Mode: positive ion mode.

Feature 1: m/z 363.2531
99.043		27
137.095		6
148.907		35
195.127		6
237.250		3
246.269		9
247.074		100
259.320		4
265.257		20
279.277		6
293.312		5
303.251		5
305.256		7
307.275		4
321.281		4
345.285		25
Composition C22H35O4+; not identified further. This scan alone may not settle the call. Some main peaks are unassigned, so the spectrum may be mixed. RT = 1664 s

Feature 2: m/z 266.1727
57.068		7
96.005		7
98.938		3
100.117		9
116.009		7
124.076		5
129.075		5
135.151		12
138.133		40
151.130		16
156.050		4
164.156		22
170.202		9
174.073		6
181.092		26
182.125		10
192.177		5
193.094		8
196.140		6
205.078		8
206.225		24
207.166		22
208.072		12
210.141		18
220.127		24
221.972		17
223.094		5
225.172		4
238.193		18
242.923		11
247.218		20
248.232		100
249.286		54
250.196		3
Composition C13H25NNaO3+; not identified further. This ion alone may not settle the call. Some main peaks are unassigned, so the spectrum may be mixed. RT = 1642 s

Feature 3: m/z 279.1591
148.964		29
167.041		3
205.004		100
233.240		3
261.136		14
Composition C16H23O4+; not identified further. This scan alone may not settle the call. Some main peaks are unassigned, so the spectrum may be mixed. RT = 1666 s

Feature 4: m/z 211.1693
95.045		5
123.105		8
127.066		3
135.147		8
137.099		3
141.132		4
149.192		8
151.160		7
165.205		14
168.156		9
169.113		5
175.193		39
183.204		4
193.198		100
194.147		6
Composition C13H23O2+; not identified further. This scan alone may not settle the call. Some main peaks are unassigned, so the spectrum may be mixed. RT = 1643 s

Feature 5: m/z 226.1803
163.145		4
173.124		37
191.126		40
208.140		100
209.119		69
Composition C13H24NO2+; not identified further. This scan alone may not settle the call. Some main peaks are unassigned, so the spectrum may be mixed. RT = 1627 s

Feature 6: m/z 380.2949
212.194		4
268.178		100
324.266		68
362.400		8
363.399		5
Composition C26H38NO+; not identified further. This scan alone may not settle the call. RT = 1665 s

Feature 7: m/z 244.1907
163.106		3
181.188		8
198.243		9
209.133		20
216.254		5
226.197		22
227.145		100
Ion formula probably C13H26NO3+. Some main peaks are unassigned, so the spectrum may be mixed. RT = 1625 s

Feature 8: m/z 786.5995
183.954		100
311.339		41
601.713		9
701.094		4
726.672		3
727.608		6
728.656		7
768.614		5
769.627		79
Ion formula probably C44H85NO8P+. Some main peaks are unassigned, so the spectrum may be mixed. RT = 1696 s

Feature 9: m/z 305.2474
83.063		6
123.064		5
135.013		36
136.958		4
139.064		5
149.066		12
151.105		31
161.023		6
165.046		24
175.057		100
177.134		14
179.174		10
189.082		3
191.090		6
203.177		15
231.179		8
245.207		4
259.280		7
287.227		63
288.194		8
Composition C20H33O2+; not identified further. This scan alone may not settle the call. Some main peaks are unassigned, so the spectrum may be mixed. RT = 1639 s

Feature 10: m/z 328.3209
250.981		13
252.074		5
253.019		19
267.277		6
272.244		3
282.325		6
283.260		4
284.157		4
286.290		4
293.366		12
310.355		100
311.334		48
Ion formula probably C20H42NO2+. Some main peaks are unassigned, so the spectrum may be mixed. RT = 1678 s

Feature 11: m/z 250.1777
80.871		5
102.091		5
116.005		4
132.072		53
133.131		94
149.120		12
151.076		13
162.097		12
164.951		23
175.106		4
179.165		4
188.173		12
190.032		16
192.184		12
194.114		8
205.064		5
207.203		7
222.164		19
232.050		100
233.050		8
Composition C13H25NNaO2+; not identified further. This ion alone may not settle the call. Some main peaks are unassigned, so the spectrum may be mixed. RT = 1634 s

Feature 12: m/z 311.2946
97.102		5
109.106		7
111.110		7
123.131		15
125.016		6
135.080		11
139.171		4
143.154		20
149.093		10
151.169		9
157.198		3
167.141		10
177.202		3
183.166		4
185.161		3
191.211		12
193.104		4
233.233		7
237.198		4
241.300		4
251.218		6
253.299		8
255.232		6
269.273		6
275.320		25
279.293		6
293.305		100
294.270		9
Ion formula probably C20H39O2+. Some main peaks are unassigned, so the spectrum may be mixed. RT = 1688 s

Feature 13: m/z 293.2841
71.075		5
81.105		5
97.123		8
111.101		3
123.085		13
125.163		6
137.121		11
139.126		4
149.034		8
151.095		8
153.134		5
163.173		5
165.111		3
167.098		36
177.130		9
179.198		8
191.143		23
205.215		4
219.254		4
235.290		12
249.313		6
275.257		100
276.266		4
Composition C20H37O+; not identified further. This scan alone may not settle the call. Some main peaks are unassigned, so the spectrum may be mixed. RT = 1682 s

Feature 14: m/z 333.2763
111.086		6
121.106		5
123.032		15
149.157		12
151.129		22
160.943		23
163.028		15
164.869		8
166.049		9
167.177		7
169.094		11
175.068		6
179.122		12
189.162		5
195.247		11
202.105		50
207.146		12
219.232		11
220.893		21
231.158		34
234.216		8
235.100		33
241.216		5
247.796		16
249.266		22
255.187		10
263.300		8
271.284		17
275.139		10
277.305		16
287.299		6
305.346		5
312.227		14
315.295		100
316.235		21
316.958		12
Ion formula probably C20H38NaO2+. This ion alone may not settle the call. Some main peaks are unassigned, so the spectrum may be mixed. RT = 1703 s

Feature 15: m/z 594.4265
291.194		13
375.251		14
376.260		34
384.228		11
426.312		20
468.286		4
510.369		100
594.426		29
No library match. Ranked ion formulas (unconfirmed): C36H56N3O4+ (score 0.64, explains 97%). Assuming C36H56N3O4+: assigned ions: 510.369 C31H48N3O3+, 468.286 C27H38N3O4+, 426.312 C26H40N3O2+, 384.228 C22H30N3O3+, 376.260 C21H34N3O3+. RT = 1675 s

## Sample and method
Species: Homo sapiens
Acquired on: LTQ Orbitrap Velos
Material: primary lung fibroblasts
Method: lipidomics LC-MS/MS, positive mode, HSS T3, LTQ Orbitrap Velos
Treatment: mock infection (no virus)
Time: 36 h
Title: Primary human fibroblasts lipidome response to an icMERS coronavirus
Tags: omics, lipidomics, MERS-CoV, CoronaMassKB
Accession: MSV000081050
